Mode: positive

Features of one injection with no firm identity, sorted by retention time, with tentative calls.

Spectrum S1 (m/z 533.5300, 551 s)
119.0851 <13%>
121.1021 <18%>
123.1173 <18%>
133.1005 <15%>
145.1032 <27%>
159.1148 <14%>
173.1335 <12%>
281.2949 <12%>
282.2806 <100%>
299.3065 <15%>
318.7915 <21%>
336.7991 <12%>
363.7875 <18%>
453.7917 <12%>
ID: By mass alone: 173.1335 C13H17+, 123.1173 C9H15+, 121.1021 C9H13+.

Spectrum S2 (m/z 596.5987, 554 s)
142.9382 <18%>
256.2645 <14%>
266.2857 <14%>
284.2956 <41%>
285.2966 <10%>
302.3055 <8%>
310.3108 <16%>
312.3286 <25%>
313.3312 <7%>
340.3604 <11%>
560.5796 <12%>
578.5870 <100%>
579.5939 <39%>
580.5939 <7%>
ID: Tentatively the lipid Cer 38:0;O2 (C38H77NO3, [M+H]+).

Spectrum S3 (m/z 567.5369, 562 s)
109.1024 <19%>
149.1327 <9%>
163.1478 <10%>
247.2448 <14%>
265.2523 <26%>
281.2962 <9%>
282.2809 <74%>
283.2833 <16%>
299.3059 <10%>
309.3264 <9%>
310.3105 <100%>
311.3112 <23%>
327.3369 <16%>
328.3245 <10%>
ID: Tentative composition C36H71O4+. A better scan would help confirm this. Some main peaks are unassigned, so the spectrum may be mixed.
